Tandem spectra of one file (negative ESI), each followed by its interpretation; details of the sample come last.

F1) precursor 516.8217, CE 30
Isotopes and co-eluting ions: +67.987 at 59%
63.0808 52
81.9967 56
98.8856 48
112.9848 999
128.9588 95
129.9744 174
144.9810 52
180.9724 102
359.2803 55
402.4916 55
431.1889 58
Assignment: Likely inorganic or metal-containing ion. Retention 43.6 min.

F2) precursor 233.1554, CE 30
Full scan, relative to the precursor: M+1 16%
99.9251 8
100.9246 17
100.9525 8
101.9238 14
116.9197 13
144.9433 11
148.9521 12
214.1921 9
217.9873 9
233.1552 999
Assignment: Likely inorganic or metal-containing ion. Retention 43.8 min.

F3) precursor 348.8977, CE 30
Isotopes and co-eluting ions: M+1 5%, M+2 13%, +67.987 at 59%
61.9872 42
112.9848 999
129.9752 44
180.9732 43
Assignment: Likely inorganic or metal-containing ion. Retention 43.6 min.

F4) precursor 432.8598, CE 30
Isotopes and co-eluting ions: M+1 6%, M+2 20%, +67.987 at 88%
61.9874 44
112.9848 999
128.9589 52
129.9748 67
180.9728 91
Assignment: Likely inorganic or metal-containing ion. Retention 43.7 min.

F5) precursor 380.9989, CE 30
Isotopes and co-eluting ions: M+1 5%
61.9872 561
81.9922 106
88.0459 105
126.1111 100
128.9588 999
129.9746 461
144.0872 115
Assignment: Likely inorganic or metal-containing ion. Retention 43.7 min.

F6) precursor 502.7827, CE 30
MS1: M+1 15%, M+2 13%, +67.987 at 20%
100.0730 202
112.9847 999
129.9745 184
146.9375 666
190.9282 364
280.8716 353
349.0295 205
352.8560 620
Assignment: Likely inorganic or metal-containing ion. Retention 44.0 min.

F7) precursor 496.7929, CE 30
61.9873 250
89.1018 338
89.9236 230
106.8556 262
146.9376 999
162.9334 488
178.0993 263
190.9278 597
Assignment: Likely inorganic or metal-containing ion. Retention 44.0 min.

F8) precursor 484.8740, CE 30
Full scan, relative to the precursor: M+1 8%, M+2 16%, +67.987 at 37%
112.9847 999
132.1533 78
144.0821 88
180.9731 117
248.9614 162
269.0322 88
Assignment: Likely salt cluster ion: C7H7O14Na4K2-. Retention 43.3 min.

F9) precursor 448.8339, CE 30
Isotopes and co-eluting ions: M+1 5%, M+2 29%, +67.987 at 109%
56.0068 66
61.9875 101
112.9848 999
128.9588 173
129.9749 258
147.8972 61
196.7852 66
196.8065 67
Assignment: Likely inorganic or metal-containing ion. Retention 43.8 min.

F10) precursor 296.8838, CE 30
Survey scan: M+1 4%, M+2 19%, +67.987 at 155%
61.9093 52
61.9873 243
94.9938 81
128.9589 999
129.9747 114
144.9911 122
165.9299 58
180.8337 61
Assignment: Likely inorganic or metal-containing ion. Retention 43.7 min.

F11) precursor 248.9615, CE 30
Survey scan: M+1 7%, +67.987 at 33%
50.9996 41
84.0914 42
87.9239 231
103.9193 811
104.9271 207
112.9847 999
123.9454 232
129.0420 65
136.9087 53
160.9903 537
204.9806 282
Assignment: Likely inorganic or metal-containing ion. Retention 44.0 min.

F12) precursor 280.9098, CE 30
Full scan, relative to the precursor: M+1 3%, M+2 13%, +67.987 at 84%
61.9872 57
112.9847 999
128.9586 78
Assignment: Likely inorganic or metal-containing ion. Retention 43.9 min.

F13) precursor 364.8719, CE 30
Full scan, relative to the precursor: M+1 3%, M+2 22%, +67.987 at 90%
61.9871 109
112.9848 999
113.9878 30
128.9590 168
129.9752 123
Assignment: Likely inorganic or metal-containing ion. Retention 43.3 min.

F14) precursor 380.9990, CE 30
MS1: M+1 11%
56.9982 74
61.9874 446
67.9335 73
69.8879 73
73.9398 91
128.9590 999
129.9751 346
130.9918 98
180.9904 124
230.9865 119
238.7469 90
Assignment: Likely inorganic or metal-containing ion. Retention 43.3 min.

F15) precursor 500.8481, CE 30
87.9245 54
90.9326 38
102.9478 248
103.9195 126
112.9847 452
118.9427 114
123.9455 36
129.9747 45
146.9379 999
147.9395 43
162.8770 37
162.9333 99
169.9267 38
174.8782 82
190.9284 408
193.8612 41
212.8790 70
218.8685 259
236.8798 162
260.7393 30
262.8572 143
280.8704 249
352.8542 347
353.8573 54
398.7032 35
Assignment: Likely inorganic or metal-containing ion. The spectrum may be mixed. Retention 43.3 min.

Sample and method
Species named by the depositors: Reticulitermes speratus
Acquired on: Q Exactive
Run details: organism: Reticulitermes speratus; isolate: KF_MT548; tissue: King food
